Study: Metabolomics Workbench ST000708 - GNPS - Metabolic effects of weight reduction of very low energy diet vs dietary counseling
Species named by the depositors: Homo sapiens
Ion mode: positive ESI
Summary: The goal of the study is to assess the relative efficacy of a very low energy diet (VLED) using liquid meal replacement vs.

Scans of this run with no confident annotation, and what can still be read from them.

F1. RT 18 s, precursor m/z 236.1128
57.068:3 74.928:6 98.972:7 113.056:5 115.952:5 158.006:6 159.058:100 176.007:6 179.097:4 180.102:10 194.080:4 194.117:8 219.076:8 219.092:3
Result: Ion formula C9H18NO6+; adduct and structure open. This scan alone may not settle the call.

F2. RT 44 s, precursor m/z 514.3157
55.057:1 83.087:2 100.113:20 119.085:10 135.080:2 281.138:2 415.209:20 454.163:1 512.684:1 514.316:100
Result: Small ions: 119.085 C9H11+, 100.113 C6H14N+.

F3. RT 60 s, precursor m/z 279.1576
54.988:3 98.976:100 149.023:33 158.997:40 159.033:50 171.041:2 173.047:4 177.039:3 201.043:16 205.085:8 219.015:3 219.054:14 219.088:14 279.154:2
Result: Reads as calcium adduct ion (CaC10H27N2O4+).

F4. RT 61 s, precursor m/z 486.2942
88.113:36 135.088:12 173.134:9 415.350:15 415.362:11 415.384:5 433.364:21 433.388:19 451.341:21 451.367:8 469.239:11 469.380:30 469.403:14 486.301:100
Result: Small ions: 88.113 C5H14N+.

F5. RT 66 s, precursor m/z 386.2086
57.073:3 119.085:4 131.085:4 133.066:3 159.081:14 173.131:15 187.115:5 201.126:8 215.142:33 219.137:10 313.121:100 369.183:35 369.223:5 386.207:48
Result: Neutral losses: NH3 to 369.183. Formula candidates: C19H33NO5P+ (69% of fragment height); C18H32N3O4S+ (73% of fragment height). Under C19H33NO5P+: peaks explained: 369.183 C19H30O5P+, 313.121 C15H22O5P+, 219.137 C14H19O2+, 215.142 C15H19O+, 201.126 C14H17O+, 159.081 C11H11O+, 119.085 C9H11+.

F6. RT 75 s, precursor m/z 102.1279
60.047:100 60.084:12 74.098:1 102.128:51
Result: Ion formula probably C6H16N+.

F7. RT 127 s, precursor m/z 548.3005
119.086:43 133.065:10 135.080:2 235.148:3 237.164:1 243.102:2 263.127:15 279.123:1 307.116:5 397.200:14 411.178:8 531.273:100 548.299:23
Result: C33H42NO6+; most likely C33H38O6 as [M+NH4]+. No structure assigned.
Peaks: 119.086: C9H11+; 133.065: C9H9O+; 263.127: C15H19O4+; 307.116: C16H19O6+; 397.200: C24H29O5+ (C9H13NO lost); 411.178: C24H27O6+ (C9H15N lost); 531.273: C33H39O6+ (NH3 lost); 548.299: C33H42NO6+ (precursor)

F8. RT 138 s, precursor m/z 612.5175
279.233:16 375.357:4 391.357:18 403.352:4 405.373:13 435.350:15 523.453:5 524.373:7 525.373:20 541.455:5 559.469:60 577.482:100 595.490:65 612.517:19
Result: Ion formula probably C36H70NO6+. The call may need more than this one scan.
Peaks: 279.233: C18H31O2+; 391.357: C26H47O2+; 405.373: C27H49O2+; 523.453: C36H59O2+ (H11NO4 lost); 559.469: C36H63O4+ (2 H2O + NH3 lost); 577.482: C36H65O5+ (H2O + NH3 lost); 612.517: C36H70NO6+ (precursor)

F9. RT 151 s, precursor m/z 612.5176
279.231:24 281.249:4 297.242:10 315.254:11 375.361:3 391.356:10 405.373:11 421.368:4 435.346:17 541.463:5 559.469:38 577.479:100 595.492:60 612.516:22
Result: C36H70NO6+; most likely C36H66O6 as [M+NH4]+. No structure assigned.

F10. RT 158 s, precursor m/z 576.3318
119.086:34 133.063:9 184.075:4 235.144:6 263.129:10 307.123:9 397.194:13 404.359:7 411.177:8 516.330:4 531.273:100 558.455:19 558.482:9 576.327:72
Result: Neutral losses: C2H7N to 531.273. Small ions: 119.086 C9H11+.

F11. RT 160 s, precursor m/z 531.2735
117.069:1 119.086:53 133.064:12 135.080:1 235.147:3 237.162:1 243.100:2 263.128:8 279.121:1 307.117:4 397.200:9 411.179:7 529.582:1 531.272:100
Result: Ion formula probably C33H39O6+. This ion alone may not settle the call.
Peaks: 119.086: C9H11+; 133.064: C9H9O+; 263.128: C15H19O4+; 307.117: C16H19O6+; 397.200: C24H29O5+ (C9H10O lost); 411.179: C24H27O6+ (C9H12 lost); 531.272: C33H39O6+ (precursor)

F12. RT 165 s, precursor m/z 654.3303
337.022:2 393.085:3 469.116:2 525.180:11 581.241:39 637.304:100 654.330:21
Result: [M+NH4]+ of C33H50O8P2; best candidate, uncertain: CC(C)(C)c1ccc(OP2(=O)OCC3(CO2)COP(=O)(Oc2ccc(C(C)(C)C)cc2C(C)(C)C)OC3)c(C(C)(C)C)c1.
Peaks: 525.180: C25H35O8P2+ (C8H19N lost); 581.241: C29H43O8P2+ (C4H11N lost); 637.304: C33H51O8P2+ (NH3 lost); 654.330: C33H54NO8P2+ (precursor)
Ranked candidates for C33H50O8P2 [M+NH4]+: CC(C)(C)c1ccc(OP2(=O)OCC3(CO2)COP(=O)(Oc2ccc(C(C)(C)C)cc2C(C)(C)C)OC3)c(C(C)(C)C)c1 0.63; not listed 0.37

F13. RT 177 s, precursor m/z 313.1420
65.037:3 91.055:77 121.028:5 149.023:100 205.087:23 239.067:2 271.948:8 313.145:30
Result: [M+H]+ of C19H20O4; probably Benzyl butyl phthalate, CCCCOC(=O)c1ccccc1C(=O)OCc1ccccc1 or a near isomer. Class: Benzene and substituted derivatives.
Peaks: 121.028: C7H5O2+ (C12H16O2 lost); 149.023: C8H5O3+ (C11H16O lost); 205.087: C12H13O3+ (C7H8O lost); 313.145: C19H21O4+ (precursor)
Ranked candidates for C19H20O4 [M+H]+: Benzyl butyl phthalate, CCCCOC(=O)c1ccccc1C(=O)OCc1ccccc1 0.45; not listed 0.55

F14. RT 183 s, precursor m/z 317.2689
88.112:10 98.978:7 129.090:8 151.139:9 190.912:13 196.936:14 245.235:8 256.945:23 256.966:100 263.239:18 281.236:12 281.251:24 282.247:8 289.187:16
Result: Ion formula probably C18H37O4+. This scan alone may not settle the call. Much of the strong signal is not assigned to this ion.

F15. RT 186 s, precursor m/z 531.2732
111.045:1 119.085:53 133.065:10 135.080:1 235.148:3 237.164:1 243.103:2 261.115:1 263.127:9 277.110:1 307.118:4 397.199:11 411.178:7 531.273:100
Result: Ion formula probably C33H39O6+. This ion alone may not settle the call.
Peaks: 119.085: C9H11+; 133.065: C9H9O+; 235.148: C18H19+; 263.127: C15H19O4+; 307.118: C16H19O6+; 397.199: C24H29O5+ (C9H10O lost); 531.273: C33H39O6+ (precursor)

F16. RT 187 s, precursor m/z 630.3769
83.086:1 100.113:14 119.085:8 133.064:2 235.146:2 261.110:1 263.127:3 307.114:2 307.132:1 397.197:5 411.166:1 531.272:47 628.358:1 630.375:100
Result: Small ions: 119.085 C9H11+, 100.113 C6H14N+.

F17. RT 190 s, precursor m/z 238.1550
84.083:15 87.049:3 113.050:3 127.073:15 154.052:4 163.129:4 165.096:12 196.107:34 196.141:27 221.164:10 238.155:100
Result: Ion formula probably C12H20N3O2+. This ion alone may not settle the call.

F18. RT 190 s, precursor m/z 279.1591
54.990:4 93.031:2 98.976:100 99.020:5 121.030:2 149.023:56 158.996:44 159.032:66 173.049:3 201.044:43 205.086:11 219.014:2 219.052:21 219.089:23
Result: Reads as calcium adduct ion (CaC10H27N2O4+).

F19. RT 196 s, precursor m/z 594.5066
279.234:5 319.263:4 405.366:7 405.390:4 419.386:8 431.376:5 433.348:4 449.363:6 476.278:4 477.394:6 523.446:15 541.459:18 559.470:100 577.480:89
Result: C36H68NO5+; most likely C36H64O5 as [M+NH4]+. No structure assigned.
Peaks: 419.386: C28H51O2+ (C8H17NO3 lost); 449.363: C28H49O4+ (C8H19NO lost); 477.394: C30H53O4+ (C6H15NO lost); 541.459: C36H61O3+ (2 H2O + NH3 lost); 559.470: C36H63O4+ (H2O + NH3 lost); 577.480: C36H65O5+ (NH3 lost)

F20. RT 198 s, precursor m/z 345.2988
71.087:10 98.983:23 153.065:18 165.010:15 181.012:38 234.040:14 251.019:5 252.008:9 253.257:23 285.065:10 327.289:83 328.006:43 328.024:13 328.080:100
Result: Ion formula C20H41O4+; adduct and structure open. Much of the strong signal is not assigned to this ion.

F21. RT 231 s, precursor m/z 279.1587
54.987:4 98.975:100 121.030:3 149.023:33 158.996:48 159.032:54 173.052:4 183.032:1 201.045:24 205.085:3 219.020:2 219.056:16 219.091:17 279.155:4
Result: Reads as calcium adduct ion (CaC10H27N2O4+).

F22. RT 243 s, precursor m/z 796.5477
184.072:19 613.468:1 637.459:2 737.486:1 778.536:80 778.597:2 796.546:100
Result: C44H79NO9P+; most likely C44H78NO9P as [M+H]+. No structure assigned. Class: Glycerophospholipids.
Peaks: 184.072: C9H12O4+•; 778.536: C44H77NO8P+ (H2O lost); 796.546: C44H79NO9P+ (precursor)

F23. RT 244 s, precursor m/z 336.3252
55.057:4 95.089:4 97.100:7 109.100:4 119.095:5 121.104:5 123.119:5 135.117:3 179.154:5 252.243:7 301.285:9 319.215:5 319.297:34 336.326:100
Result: Ion formula probably C22H42NO+.

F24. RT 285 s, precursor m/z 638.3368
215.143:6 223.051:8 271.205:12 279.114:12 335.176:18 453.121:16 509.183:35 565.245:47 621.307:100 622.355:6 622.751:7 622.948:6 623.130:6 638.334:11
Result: Ion formula probably C33H54NO7P2+.
Peaks: 215.143: C15H19O+; 223.051: C11H12O3P+; 271.205: C19H27O+; 279.114: C15H20O3P+; 453.121: C21H27O7P2+ (C12H27N lost); 509.183: C25H35O7P2+ (C8H19N lost); 565.245: C29H43O7P2+ (C4H11N lost); 621.307: C33H51O7P2+ (NH3 lost); 638.334: C33H54NO7P2+ (precursor)
Ranked candidates for C33H50O7P2 [M+NH4]+: CC(C)(C)c1ccc(OP2OCC3(CO2)COP(=O)(Oc2ccc(C(C)(C)C)cc2C(C)(C)C)OC3)c(C(C)(C)C)c1 0.39; not listed 0.61

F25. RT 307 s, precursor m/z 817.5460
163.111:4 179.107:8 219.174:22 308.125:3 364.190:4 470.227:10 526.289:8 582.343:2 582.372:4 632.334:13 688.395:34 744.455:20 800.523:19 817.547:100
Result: Ion formula probably C48H73N4O7+. This scan alone may not settle the call.
Peaks: 163.111: C11H15O+; 179.107: C11H15O2+; 219.174: C15H23O+; 308.125: C14H18N3O5+; 364.190: C23H26NO3+; 470.227: C25H32N3O6+; 526.289: C29H40N3O6+; 582.343: C34H48NO7+; 582.372: C37H48N3O3+; 632.334: C36H46N3O7+ (C12H27N lost); 688.395: C40H54N3O7+ (C8H19N lost); 744.455: C44H62N3O7+ (C4H11N lost); 800.523: C48H70N3O7+ (NH3 lost); 817.547: C48H73N4O7+ (precursor)

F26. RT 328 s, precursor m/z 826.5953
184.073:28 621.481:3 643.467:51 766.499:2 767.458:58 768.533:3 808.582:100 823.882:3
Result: Tentatively the lipid PC 38:4;O (C46H84NO9P, [M+H]+). This scan alone may not settle the call.
Peaks: 184.073: C5H15NO4P+; 643.467: C36H68O7P+ (C10H17NO2 lost); 808.582: C46H83NO8P+ (H2O lost)

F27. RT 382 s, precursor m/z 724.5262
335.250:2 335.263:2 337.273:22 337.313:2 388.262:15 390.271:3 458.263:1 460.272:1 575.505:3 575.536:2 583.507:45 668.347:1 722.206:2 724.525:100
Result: C41H75NO7P+; most likely C41H74NO7P as [M+H]+. No structure assigned. Class: Glycerophospholipids. This scan alone may not settle the call.
Peaks: 337.273: C21H37O3+; 575.505: C37H67O4+ (C4H8NO3P lost); 583.507: C39H67O3+ (C2H8NO4P lost); 724.525: C41H75NO7P+ (precursor)

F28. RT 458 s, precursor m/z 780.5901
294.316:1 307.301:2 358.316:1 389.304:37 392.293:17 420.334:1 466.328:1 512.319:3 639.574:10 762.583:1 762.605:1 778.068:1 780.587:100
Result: Tentatively the lipid PE O-40:5 (C45H82NO7P, [M+H]+).
Peaks: 307.301: C21H39O+; 389.304: C25H41O3+; 639.574: C43H75O3+ (C2H8NO4P lost); 780.587: C45H83NO7P+ (precursor)

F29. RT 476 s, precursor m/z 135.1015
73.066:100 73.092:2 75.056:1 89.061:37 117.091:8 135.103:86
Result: Tentatively 2-(2-Ethoxyethoxy)ethanol, CCOCCOCCO or a related isomer (C6H14O3, [M+H]+). Class: Organooxygen compounds.
Peaks: 73.066: C4H9O+ (C2H6O2 lost); 117.091: C6H13O2+ (H2O lost); 135.103: C6H15O3+ (precursor)
Ranked candidates for C6H14O3 [M+H]+: 2-(2-Ethoxyethoxy)ethanol, CCOCCOCCO 0.48; not listed 0.52
